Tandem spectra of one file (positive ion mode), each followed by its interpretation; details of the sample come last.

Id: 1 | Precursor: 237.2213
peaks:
83.0855 = 274 "C6H11+" / 219.2107 = 426 "C16H27+" / 237.2213 = 999 "C16H29O+ precursor"
$$$$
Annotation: Likely formula C16H28O ([M+H]+, ion C16H29O+).

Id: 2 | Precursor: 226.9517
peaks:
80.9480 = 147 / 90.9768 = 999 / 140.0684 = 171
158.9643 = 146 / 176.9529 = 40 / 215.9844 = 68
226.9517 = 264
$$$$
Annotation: Likely salt cluster ion: C3H3O6Na4+.

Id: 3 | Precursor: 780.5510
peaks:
55.0544 = 17 "C4H7+" / 67.0543 = 35 "C5H7+" / 69.0699 = 50 "C5H9+"
71.0730 = 24 / 79.0542 = 13 / 81.0699 = 48 "C6H9+"
83.0855 = 38 "C6H11+" / 86.0964 = 210 "C5H12N+" / 93.0698 = 19 "C7H9+"
95.0855 = 43 "C7H11+" / 97.1012 = 25 "C7H13+" / 107.0855 = 12
109.1011 = 19 "C8H13+" / 121.1011 = 28 "C9H13+" / 135.1168 = 21 "C10H15+"
146.9817 = 357 "C2H5NaO4P+" / 575.5026 = 45 / 597.4847 = 251
721.4772 = 271 "C39H71NaO8P+" / 780.5514 = 999 "C42H80NNaO8P+ precursor"
$$$$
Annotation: Likely formula C42H80NO8P ([M+Na]+, ion C42H80NNaO8P+). Class: Glycerophospholipids.

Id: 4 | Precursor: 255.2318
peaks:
57.0701 = 644 "C4H9+" / 219.2109 = 999 "C16H27+"
$$$$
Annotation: Ion formula C16H31O2+; adduct and structure open. A better scan would help confirm this.

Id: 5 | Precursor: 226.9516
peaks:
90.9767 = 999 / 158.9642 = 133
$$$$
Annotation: Likely salt cluster ion: C3HO4F3Na3+.

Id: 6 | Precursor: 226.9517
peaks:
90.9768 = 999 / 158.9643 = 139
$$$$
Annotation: Likely salt cluster ion: C3HO4F3Na3+.

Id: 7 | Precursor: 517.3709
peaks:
385.2922 = 566 "C20H42NaO5+" / 386.2954 = 122 / 395.2190 = 283
396.2223 = 65 / 429.3183 = 899 "C22H46NaO6+" / 430.3216 = 188
431.3249 = 34 / 473.3445 = 867 "C24H50NaO7+" / 474.3478 = 194
475.3508 = 34 / 517.3709 = 999 "C26H54NaO8+ precursor"
$$$$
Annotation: [M+Na]+ of C26H54O8; a weak lead is Dodecylheptaglycol, CCCCCCCCCCCCOCCOCCOCCOCCOCCOCCOCCO or something close to it. Class: Organooxygen compounds.
Chance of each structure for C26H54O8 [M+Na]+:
- Dodecylheptaglycol, CCCCCCCCCCCCOCCOCCOCCOCCOCCOCCOCCO 56%
- none of these 44%

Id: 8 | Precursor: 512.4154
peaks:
57.0701 = 170 "C4H9+" / 71.0856 = 173 "C5H11+" / 85.1012 = 113 "C6H13+"
89.0597 = 639 "C4H9O2+" / 133.0859 = 356 "C6H13O3+" / 177.1122 = 153 "C8H17O4+"
257.2475 = 83 "C16H33O2+" / 301.2736 = 61 / 327.2010 = 103 "C14H31O8+"
495.3889 = 659 "C26H55O8+" / 512.4153 = 999 "C26H58NO8+ precursor"
$$$$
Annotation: [M+NH4]+ of C26H54O8; a weak lead is Dodecylheptaglycol, CCCCCCCCCCCCOCCOCCOCCOCCOCCOCCOCCO or something close to it. Class: Organooxygen compounds.
Chance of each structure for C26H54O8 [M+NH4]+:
- Dodecylheptaglycol, CCCCCCCCCCCCOCCOCCOCCOCCOCCOCCOCCO 63%
- none of these 37%

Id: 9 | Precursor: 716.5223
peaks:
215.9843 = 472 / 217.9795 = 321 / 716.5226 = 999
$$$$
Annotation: Ion formula C39H75NO8P+; adduct and structure open. A better scan would help confirm this.

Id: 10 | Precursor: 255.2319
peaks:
57.0702 = 608 "C4H9+" / 219.2109 = 999 "C16H27+"
$$$$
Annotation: Ion formula C16H31O2+; adduct and structure open. A better scan would help confirm this.

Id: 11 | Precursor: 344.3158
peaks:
88.0757 = 390 "C4H10NO+" / 106.0863 = 999 "C4H12NO2+" / 344.3157 = 685 "C20H42NO3+ precursor"
$$$$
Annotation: Ion formula C20H42NO3+; adduct and structure open. Class: Fatty Acyls.

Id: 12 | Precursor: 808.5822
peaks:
80.9479 = 142 / 90.9767 = 999 / 140.0683 = 170 "C5H11NNaO2+"
158.9642 = 142 / 176.9527 = 37 / 215.9841 = 53
217.9795 = 31 / 226.9515 = 253 / 237.2213 = 634 "C16H29O+"
238.2246 = 110 / 255.2319 = 878 "C16H31O2+" / 256.2352 = 152
323.2191 = 613 "C17H32NaO4+" / 324.2225 = 114 / 328.3208 = 57 "C20H42NO2+"
345.2010 = 298 / 346.2047 = 54 / 348.1822 = 50
349.1818 = 22 / 350.1776 = 852 / 351.1808 = 171
352.1779 = 893 / 353.1813 = 165 / 354.1732 = 343
355.1764 = 72 / 356.1700 = 45 / 738.5038 = 43 "C39H74NNaO8P+"
752.5197 = 72 "C40H76NNaO8P+" / 753.5230 = 34 / 780.5511 = 326 "C42H80NNaO8P+"
781.5543 = 153 / 782.5661 = 322 "C42H82NNaO8P+" / 783.5699 = 123
784.5735 = 37 / 808.5824 = 246 "C44H84NNaO8P+ precursor"
$$$$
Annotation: Tentative composition C44H84NNaO8P+. Class: Glycerophospholipids. A better scan would help confirm this.

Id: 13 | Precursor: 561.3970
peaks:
341.2661 = 520 "C18H38NaO4+" / 342.2694 = 99 / 385.2922 = 566 "C20H42NaO5+"
386.2954 = 122 / 395.2190 = 283 / 396.2223 = 65
473.3445 = 867 "C24H50NaO7+" / 474.3478 = 194 / 475.3508 = 34
517.3709 = 999 "C26H54NaO8+" / 518.3743 = 283 / 519.3768 = 46
561.3970 = 859 "C28H58NaO9+ precursor"
$$$$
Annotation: [M+Na]+ of C28H58O9; a weak lead is Octaethylene glycol monododecyl ether, CCCCCCCCCCCCOCCOCCOCCOCCOCCOCCOCCOCCO or something close to it. Class: Organooxygen compounds.
Chance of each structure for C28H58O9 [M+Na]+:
- Octaethylene glycol monododecyl ether, CCCCCCCCCCCCOCCOCCOCCOCCOCCOCCOCCOCCO 55%
- none of these 45%

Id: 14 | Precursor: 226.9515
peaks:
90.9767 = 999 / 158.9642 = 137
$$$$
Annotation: Likely salt cluster ion: C3HO4F3Na3+.

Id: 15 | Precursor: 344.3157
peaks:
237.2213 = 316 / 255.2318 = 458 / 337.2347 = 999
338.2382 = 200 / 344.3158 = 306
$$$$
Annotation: Ion formula C20H42NO3+; adduct and structure open. A better scan would help confirm this. Much of the strong signal is not assigned to this ion.

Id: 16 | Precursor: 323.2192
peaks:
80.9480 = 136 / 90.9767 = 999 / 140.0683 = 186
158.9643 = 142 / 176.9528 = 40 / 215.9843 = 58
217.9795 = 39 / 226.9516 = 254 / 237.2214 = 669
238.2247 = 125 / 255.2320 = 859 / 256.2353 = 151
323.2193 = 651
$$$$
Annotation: Ion formula C17H32NaO4+; adduct and structure open. This ion alone may not settle the call.
